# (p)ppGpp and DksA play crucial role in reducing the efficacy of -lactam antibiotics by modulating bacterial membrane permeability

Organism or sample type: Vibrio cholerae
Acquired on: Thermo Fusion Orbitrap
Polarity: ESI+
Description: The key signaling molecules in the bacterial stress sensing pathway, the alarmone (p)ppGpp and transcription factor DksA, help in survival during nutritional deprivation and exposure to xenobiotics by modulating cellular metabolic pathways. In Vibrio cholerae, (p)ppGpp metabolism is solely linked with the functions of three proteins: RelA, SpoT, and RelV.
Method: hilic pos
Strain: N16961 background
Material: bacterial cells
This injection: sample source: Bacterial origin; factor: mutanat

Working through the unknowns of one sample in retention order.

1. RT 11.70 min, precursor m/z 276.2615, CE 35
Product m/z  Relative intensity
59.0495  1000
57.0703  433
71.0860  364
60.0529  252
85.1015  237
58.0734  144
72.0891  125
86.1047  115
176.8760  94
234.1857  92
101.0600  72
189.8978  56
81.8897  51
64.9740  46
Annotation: C16H35O3+; most likely C16H34O3 as [M+H]+. No structure assigned. What was isolated is the M+1 isotope of that ion.

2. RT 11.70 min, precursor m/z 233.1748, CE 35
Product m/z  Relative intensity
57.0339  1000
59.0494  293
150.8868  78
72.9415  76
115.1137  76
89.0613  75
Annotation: Ion formula probably C12H25O4+.
Peak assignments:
59.0494 = C3H7O+
57.0339 = C3H5O+
Ranked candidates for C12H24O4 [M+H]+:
2-[2-(1-pentoxyethoxy)ethoxymethyl]oxirane, CCCCCOC(C)OCCOCC1CO1, p=0.12
3-[6-(oxiran-2-ylmethoxy)hexoxy]propan-1-ol, OCCCOCCCCCCOCC1CO1, p=0.04
3-[3-(3-prop-2-enoxypropoxy)propoxy]propan-1-ol, C=CCOCCCOCCCOCCCO, p=0.03
none of these, p=0.81

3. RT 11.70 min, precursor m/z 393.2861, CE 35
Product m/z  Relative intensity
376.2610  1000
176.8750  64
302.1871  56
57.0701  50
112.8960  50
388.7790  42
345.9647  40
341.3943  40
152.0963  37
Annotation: Ion formula probably C21H37N4O3+. This scan alone may not settle the call.
Peak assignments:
376.2610 = C21H34N3O3+ (NH3 lost)
57.0701 = C4H9+

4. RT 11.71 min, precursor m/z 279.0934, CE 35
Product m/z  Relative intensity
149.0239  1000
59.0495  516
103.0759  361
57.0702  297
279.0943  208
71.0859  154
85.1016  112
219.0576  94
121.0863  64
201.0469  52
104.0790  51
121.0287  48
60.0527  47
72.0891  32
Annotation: Ion formula probably C18H16OP+. Some main peaks are unassigned, so the spectrum may be mixed. The spectrum may be mixed.

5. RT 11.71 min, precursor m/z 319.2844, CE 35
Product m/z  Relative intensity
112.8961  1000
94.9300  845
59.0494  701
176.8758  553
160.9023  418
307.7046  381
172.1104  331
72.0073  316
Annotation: Ion formula probably C18H39O4+. This ion alone may not settle the call. Some main peaks are unassigned, so the spectrum may be mixed.

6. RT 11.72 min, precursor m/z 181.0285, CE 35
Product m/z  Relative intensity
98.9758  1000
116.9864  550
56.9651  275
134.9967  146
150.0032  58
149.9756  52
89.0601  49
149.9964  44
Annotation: Likely inorganic or metal-containing ion.

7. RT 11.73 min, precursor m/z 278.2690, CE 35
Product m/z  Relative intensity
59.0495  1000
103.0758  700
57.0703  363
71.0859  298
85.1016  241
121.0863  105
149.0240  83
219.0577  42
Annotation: [M+NH4]+ of C15H32O3; a weak lead is 1-[2-(2-methoxyethoxy)ethoxy]decane, CCCCCCCCCCOCCOCCOC or something close to it. Likely class: Organooxygen compounds.
Peak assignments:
121.0863 = C5H13O3+
103.0758 = C5H11O2+
85.1016 = C6H13+
71.0859 = C5H11+
59.0495 = C3H7O+
57.0703 = C4H9+
Ranked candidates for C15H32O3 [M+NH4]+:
1-[2-(2-methoxyethoxy)ethoxy]decane, CCCCCCCCCCOCCOCCOC, p=0.52
2-(1-decoxypropan-2-yloxy)ethanol, CCCCCCCCCCOCC(C)OCCO, p=0.04
none of these, p=0.44

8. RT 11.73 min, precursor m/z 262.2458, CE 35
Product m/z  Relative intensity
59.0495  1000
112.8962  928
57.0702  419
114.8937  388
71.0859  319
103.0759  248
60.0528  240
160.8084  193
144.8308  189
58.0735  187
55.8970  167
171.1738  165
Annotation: Composition C15H33O3+; not identified further. What was isolated is the M+1 isotope of that ion.
